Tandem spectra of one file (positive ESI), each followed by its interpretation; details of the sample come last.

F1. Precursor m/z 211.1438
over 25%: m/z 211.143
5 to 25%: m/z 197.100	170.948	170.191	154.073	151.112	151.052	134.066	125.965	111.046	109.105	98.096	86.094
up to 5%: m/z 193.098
Ion C11H19N2O2+, likely [M+H]+ of C11H18N2O2; structure open. RT 484 s.

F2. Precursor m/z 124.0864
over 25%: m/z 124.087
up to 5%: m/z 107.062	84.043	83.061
Composition C6H10N3+; not identified further. A better scan would help confirm this. RT 488 s.

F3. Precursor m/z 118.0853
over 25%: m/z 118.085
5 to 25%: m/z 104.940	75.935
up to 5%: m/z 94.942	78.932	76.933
Ion formula probably C5H12NO2+. A better scan would help confirm this. RT 505 s.

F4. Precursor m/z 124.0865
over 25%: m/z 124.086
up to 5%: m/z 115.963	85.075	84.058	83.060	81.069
Composition C6H10N3+; not identified further. RT 512 s.

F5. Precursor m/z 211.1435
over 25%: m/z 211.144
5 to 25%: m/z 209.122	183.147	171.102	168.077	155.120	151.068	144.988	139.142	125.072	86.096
Ion formula probably C11H19N2O2+. RT 516 s.

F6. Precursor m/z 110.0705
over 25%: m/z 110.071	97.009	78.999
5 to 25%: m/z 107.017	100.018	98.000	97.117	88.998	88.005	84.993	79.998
Composition C5H8N3+; not identified further. A better scan would help confirm this. RT 545 s.

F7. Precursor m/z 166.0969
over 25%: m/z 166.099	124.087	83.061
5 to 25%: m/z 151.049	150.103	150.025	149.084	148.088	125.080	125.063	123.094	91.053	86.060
Neutral losses: C2H2O to 124.087. Formula candidates: C8H12N3O+ (42% of fragment height). The first would be C8H11N3O as [M+H]+. Assuming C8H12N3O+: peaks explained: 124.087 C6H10N3+, 86.060 C4H8NO+, 83.061 C4H7N2+. RT 547 s.

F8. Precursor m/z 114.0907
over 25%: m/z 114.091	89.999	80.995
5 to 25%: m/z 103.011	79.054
Composition C6H12NO+; not identified further. A better scan would help confirm this. RT 552 s.

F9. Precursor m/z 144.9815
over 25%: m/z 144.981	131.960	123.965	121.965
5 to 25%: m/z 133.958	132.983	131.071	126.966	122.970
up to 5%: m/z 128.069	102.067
Likely inorganic or metal-containing ion. RT 555 s.

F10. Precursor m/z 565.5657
over 25%: m/z 565.567 [precursor]	327.334 [C20H43N2O+]	310.311 [C20H40NO+]	299.305 [C18H39N2O+]	282.279 [C18H36NO+]
5 to 25%: m/z 328.343	311.312	309.326 [C20H41N2+]	300.309	283.284	281.296 [C18H37N2+]
up to 5%: m/z 312.318	299.266
[M+H]+ of C36H72N2O2; probably N-[2-(hexadecanoylamino)ethyl]octadecanamide, CCCCCCCCCCCCCCCCCC(=O)NCCNC(=O)CCCCCCCCCCCCCCC or a near isomer. Class: Fatty Acyls. RT 572 s.
Possible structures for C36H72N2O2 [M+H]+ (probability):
N-[2-(hexadecanoylamino)ethyl]octadecanamide, CCCCCCCCCCCCCCCCCC(=O)NCCNC(=O)CCCCCCCCCCCCCCC: 0.73
other: 0.27

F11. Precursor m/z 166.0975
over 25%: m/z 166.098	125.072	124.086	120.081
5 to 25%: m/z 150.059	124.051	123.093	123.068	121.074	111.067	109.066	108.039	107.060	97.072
Ion formula probably C8H12N3O+. RT 580 s.

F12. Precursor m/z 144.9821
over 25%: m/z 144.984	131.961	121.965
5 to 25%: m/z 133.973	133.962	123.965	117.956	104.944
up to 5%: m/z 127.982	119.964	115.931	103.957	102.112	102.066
Likely inorganic or metal-containing ion. RT 588 s.

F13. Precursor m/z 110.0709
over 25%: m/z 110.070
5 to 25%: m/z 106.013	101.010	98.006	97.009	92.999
Ion formula probably C5H8N3+. A better scan would help confirm this. RT 592 s.

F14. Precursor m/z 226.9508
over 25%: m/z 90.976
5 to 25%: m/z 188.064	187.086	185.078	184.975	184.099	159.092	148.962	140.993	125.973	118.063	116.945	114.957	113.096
Reads as salt cluster ion (C3HO4F3Na3+). A better scan would help confirm this. RT 593 s.

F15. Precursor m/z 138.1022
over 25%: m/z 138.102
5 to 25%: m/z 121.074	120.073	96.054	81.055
Ion C7H12N3+, likely [M+H]+ of C7H11N3; structure open. RT 593 s.

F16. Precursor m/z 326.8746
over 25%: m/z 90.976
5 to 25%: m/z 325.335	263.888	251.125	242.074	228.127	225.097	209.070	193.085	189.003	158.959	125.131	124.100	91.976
Reads as salt cluster ion (C2H4O4Cl2F3Na3K+). A better scan would help confirm this. RT 594 s.

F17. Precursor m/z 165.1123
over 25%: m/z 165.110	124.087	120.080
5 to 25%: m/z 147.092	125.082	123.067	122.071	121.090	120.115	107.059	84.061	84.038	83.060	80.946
Possibly a dimer of the ion at 83.060. Formula candidates: C8H13N4+ (49% of fragment height). Assuming C8H13N4+: fragments: 125.082 C5H9N4+, 124.087 C6H10N3+, 123.067 C5H7N4+, 122.071 C6H8N3+, 83.060 C4H7N2+. RT 595 s.

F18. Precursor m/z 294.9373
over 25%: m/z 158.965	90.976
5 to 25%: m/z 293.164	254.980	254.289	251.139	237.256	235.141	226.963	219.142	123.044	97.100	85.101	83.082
By mass alone: 85.101 C6H13+. RT 596 s.

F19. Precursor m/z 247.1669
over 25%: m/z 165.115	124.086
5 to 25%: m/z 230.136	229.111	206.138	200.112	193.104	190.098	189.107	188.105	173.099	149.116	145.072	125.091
Composition C12H19N6+; not identified further. A better scan would help confirm this. RT 597 s.

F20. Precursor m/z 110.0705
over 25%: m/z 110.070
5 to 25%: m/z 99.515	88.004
Composition C5H8N3+; not identified further. A better scan would help confirm this. RT 597 s.

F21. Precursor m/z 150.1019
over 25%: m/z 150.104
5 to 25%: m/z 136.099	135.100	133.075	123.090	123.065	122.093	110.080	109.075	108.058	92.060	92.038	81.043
Neutral losses: NH3 to 133.075, HCN to 123.090. RT 599 s.

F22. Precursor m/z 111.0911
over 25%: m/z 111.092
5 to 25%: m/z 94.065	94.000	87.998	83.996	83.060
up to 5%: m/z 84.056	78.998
Ion formula probably C6H11N2+. RT 599 s.

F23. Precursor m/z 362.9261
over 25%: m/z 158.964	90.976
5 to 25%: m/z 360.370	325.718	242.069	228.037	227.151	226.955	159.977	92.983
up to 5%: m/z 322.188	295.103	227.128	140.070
Reads as salt cluster ion (C5H5O10Na6+). RT 601 s.

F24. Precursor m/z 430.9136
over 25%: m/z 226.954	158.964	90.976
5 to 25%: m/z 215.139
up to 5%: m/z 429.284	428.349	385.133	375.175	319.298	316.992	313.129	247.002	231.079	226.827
Likely inorganic or metal-containing ion. RT 601 s.

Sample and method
Source given for the study: Homo sapiens
Instrument: maXis
Sample metadata: method: C18 reverse phase, positive ESI, maXis Impact HD; extract: SPE, 100% methanol elution; medium: reinforced clostridial medium; setting: aerobic; strain: Lactobacillus parafarraginis F0439; material: culture supernatant
Data set: HMP cultures full set
Tags: bacteria, cultures, gut
Repository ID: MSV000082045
